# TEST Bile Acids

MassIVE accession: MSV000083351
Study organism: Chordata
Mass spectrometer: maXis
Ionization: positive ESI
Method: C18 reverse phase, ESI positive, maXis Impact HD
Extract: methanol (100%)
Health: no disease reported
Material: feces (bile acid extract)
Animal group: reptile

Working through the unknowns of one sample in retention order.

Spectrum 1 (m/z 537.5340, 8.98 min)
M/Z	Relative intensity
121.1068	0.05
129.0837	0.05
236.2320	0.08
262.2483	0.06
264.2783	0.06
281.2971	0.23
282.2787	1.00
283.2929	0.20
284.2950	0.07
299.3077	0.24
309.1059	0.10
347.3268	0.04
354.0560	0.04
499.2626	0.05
Likely formula C34H68N2O2 ([M+H]+, ion C34H69N2O2+). A better scan would help confirm this. (p = 0.87).
Chance of each structure for C34H68N2O2 [M+H]+: N-[2-(hexadecanoylamino)ethyl]hexadecanamide, CCCCCCCCCCCCCCCC(=O)NCCNC(=O)CCCCCCCCCCCCCCC 37%; 2-hexyl-N-[2-(2-hexyldecanoylamino)ethyl]decanamide, CCCCCCCCC(CCCCCC)C(=O)NCCNC(=O)C(CCCCCC)CCCCCCCC 3%; not listed 60%

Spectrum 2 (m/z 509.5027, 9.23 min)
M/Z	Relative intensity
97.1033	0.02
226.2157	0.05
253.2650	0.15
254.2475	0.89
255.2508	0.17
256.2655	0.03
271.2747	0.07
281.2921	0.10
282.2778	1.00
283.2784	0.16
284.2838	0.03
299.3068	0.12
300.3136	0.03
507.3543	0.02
Likely formula C32H64N2O2 ([M+H]+, ion C32H65N2O2+).

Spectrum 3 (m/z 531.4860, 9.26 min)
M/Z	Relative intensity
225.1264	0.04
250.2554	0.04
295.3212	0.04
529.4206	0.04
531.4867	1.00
Composition C32H64N2NaO2+; not identified further. Another ion of the same compound would help confirm this.

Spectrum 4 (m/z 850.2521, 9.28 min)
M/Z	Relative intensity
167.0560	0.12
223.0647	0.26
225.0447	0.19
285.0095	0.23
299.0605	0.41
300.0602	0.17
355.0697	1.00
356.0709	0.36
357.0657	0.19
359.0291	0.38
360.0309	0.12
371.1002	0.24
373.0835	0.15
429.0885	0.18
Reads as siloxane background ion. (p = 0.95)

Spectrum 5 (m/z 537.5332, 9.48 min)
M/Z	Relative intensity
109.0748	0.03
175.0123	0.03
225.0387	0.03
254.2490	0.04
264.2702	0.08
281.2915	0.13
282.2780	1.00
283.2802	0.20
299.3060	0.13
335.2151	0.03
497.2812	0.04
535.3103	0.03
Likely formula C34H68N2O2 ([M+H]+, ion C34H69N2O2+). A better scan would help confirm this. (p = 0.73).
Chance of each structure for C34H68N2O2 [M+H]+: N-[2-(hexadecanoylamino)ethyl]hexadecanamide, CCCCCCCCCCCCCCCC(=O)NCCNC(=O)CCCCCCCCCCCCCCC 25%; 2-hexyl-N-[2-(2-hexyldecanoylamino)ethyl]decanamide, CCCCCCCCC(CCCCCC)C(=O)NCCNC(=O)C(CCCCCC)CCCCCCCC 4%; not listed 71%

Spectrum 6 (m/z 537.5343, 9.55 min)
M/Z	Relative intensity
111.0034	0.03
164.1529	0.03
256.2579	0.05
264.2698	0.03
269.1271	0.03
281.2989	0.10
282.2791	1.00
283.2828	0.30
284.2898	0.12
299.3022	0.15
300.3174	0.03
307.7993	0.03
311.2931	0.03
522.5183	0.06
[M+H]+ of C34H68N2O2; a weak lead is N-[2-(hexadecanoylamino)ethyl]hexadecanamide, CCCCCCCCCCCCCCCC(=O)NCCNC(=O)CCCCCCCCCCCCCCC or something close to it. Likely class: Fatty Acyls. A better scan would help confirm this. (p = 0.65).
Chance of each structure for C34H68N2O2 [M+H]+: N-[2-(hexadecanoylamino)ethyl]hexadecanamide, CCCCCCCCCCCCCCCC(=O)NCCNC(=O)CCCCCCCCCCCCCCC 65%; not listed 35%

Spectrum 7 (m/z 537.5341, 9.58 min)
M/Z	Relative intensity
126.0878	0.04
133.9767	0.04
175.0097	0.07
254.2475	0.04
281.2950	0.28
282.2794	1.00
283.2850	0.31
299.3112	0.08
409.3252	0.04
[M+H]+ of C34H68N2O2; a weak lead is N-[2-(hexadecanoylamino)ethyl]hexadecanamide, CCCCCCCCCCCCCCCC(=O)NCCNC(=O)CCCCCCCCCCCCCCC or something close to it. Likely class: Fatty Acyls. (p = 0.54).
Chance of each structure for C34H68N2O2 [M+H]+: N-[2-(hexadecanoylamino)ethyl]hexadecanamide, CCCCCCCCCCCCCCCC(=O)NCCNC(=O)CCCCCCCCCCCCCCC 54%; not listed 46%

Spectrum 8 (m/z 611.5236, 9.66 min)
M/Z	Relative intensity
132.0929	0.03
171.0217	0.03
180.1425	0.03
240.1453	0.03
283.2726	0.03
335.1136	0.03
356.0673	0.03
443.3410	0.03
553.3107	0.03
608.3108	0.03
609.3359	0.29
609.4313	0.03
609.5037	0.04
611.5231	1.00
Reads as siloxane background ion. A better scan would help confirm this. (p = 0.93)

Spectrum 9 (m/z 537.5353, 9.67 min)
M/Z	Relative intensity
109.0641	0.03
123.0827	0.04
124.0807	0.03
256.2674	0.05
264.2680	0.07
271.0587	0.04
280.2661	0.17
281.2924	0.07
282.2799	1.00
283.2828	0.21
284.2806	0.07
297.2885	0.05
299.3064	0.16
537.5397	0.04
Composition C34H69N2O2+; not identified further. A better scan would help confirm this.

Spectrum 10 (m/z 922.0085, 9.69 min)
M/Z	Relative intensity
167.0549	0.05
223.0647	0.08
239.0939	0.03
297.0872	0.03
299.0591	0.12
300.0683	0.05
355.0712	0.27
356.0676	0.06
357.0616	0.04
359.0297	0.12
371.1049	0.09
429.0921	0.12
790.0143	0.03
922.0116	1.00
Reads as siloxane background ion. (p = 0.95)

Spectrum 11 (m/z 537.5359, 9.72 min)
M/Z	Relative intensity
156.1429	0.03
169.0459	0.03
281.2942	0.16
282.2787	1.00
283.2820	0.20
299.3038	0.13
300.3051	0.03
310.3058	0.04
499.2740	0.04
[M+H]+ of C34H68N2O2; a weak lead is N-[2-(hexadecanoylamino)ethyl]hexadecanamide, CCCCCCCCCCCCCCCC(=O)NCCNC(=O)CCCCCCCCCCCCCCC or something close to it. Likely class: Fatty Acyls. A better scan would help confirm this. (p = 0.60).
Chance of each structure for C34H68N2O2 [M+H]+: N-[2-(hexadecanoylamino)ethyl]hexadecanamide, CCCCCCCCCCCCCCCC(=O)NCCNC(=O)CCCCCCCCCCCCCCC 60%; not listed 40%

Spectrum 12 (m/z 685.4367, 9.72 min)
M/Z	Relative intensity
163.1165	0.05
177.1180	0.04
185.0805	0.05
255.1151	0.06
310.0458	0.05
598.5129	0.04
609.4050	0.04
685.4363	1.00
Composition C42H63NaO4P+; not identified further. Another ion of the same compound would help confirm this.

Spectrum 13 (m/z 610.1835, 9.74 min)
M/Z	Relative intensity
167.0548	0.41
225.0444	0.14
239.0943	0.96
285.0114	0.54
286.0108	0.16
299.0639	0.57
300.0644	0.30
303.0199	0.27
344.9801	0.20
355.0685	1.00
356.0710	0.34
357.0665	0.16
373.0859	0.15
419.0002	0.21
Reads as siloxane background ion. (p = 0.95)

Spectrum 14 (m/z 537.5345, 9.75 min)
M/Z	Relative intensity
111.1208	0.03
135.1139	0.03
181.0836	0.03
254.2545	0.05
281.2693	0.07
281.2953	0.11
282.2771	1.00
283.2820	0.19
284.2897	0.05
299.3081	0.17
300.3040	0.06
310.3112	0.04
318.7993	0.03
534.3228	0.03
Composition C34H69N2O2+; not identified further.

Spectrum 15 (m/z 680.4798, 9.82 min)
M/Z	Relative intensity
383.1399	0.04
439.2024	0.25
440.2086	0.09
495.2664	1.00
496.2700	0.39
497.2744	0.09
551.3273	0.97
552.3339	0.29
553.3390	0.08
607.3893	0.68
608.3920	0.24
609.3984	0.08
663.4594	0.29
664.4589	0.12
[M+NH4]+ of C42H63O4P, probably Tris(2,4-di-tert-butylphenyl)phosphate, CC(C)(C)c1ccc(OP(=O)(Oc2ccc(C(C)(C)C)cc2C(C)(C)C)Oc2ccc(C(C)(C)C)cc2C(C)(C)C)c(C(C)(C)C)c1. Likely class: Organic phosphoric acids and derivatives. (p = 0.80).
Chance of each structure for C42H63O4P [M+NH4]+: Tris(2,4-di-tert-butylphenyl)phosphate, CC(C)(C)c1ccc(OP(=O)(Oc2ccc(C(C)(C)C)cc2C(C)(C)C)Oc2ccc(C(C)(C)C)cc2C(C)(C)C)c(C(C)(C)C)c1 80%; not listed 20%

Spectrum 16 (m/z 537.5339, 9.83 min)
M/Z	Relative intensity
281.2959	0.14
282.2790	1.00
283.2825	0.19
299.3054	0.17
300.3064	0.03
[M+H]+ of C34H68N2O2; a weak lead is N-[2-(hexadecanoylamino)ethyl]hexadecanamide, CCCCCCCCCCCCCCCC(=O)NCCNC(=O)CCCCCCCCCCCCCCC or something close to it. Likely class: Fatty Acyls. (p = 0.55).
Chance of each structure for C34H68N2O2 [M+H]+: N-[2-(hexadecanoylamino)ethyl]hexadecanamide, CCCCCCCCCCCCCCCC(=O)NCCNC(=O)CCCCCCCCCCCCCCC 55%; not listed 45%

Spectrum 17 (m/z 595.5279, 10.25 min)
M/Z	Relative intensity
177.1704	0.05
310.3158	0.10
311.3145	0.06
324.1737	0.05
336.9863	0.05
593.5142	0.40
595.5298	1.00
Candidate ion formulas, none certain: C37H71O5+ (score 0.14, explains 34%).

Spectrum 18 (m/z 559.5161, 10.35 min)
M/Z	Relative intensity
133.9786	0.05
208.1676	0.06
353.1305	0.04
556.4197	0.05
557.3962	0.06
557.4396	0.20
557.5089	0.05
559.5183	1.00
Best ion formula, uncertain: C34H68N2NaO2+. Another ion of the same compound would help confirm this.

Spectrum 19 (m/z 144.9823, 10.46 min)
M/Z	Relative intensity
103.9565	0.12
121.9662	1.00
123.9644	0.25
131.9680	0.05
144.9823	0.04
Reads as inorganic or metal-containing ion. (p = 0.80)

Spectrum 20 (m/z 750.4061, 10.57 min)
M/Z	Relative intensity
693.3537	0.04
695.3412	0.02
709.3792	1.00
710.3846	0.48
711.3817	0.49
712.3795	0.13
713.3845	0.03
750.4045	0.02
Candidate ion formulas, none certain: C39H60NO13+ (score 0.24, explains 61%).

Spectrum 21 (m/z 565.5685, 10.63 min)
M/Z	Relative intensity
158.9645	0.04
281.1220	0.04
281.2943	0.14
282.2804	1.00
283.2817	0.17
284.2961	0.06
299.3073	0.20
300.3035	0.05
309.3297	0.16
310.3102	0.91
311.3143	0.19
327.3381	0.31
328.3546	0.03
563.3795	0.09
Best ion formula, uncertain: C36H73N2O2+. This spectrum alone may not be enough to confirm it.

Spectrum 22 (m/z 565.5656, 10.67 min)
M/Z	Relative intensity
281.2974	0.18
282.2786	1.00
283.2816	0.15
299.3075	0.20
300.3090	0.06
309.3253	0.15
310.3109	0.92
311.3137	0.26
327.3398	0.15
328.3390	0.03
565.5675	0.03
Best ion formula, uncertain: C36H73N2O2+. This spectrum alone may not be enough to confirm it. (p = 0.83).
Chance of each structure for C36H72N2O2 [M+H]+: N-[2-(hexadecanoylamino)ethyl]octadecanamide, CCCCCCCCCCCCCCCCCC(=O)NCCNC(=O)CCCCCCCCCCCCCCC 11%; CCCCCCCCCCCCCCCC(=O)NCCN(CC)C(=O)CCCCCCCCCCCCCCC (in silico) 5%; not listed 84%

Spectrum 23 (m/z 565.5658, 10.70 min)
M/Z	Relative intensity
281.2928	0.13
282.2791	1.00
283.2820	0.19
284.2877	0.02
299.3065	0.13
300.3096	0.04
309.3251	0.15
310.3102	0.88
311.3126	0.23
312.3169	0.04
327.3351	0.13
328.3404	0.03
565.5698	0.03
[M+H]+ of C36H72N2O2; probably N-[2-(hexadecanoylamino)ethyl]octadecanamide, CCCCCCCCCCCCCCCCCC(=O)NCCNC(=O)CCCCCCCCCCCCCCC or a near isomer. Likely class: Fatty Acyls. (p = 0.73).
Chance of each structure for C36H72N2O2 [M+H]+: N-[2-(hexadecanoylamino)ethyl]octadecanamide, CCCCCCCCCCCCCCCCCC(=O)NCCNC(=O)CCCCCCCCCCCCCCC 73%; not listed 27%

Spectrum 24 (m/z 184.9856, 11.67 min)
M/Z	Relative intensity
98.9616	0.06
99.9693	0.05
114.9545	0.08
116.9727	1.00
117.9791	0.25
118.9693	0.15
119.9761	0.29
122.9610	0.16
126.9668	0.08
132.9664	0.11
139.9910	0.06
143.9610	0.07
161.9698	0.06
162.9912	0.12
Reads as inorganic or metal-containing ion. (p = 0.80)

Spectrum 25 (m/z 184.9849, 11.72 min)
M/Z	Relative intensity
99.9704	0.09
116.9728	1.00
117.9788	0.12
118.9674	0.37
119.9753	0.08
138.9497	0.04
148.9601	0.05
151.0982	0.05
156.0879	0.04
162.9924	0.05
Reads as inorganic or metal-containing ion. (p = 0.80)

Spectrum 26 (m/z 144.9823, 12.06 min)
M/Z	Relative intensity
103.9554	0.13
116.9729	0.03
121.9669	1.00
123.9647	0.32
Reads as inorganic or metal-containing ion. (p = 0.80)

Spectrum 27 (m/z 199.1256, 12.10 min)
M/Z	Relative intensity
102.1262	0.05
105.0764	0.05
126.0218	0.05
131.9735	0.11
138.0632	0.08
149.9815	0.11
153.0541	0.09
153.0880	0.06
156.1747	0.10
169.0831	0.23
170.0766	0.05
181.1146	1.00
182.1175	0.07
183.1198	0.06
Losses from the precursor: H2O to 181.1146.

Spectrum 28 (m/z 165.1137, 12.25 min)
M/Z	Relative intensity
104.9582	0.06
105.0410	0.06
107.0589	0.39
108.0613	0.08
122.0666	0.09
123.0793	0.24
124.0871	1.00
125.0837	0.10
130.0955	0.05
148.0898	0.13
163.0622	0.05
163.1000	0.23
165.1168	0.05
Composition C8H13N4+; not identified further. A better scan would help confirm this. (p = 0.92)

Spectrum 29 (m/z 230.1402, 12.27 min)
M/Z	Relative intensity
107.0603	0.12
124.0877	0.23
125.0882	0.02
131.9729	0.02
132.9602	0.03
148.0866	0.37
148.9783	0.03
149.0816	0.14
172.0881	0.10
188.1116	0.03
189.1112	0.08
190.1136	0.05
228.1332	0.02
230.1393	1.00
Best ion formula, uncertain: C12H16N5+. A better scan would help confirm this. (p = 0.80)
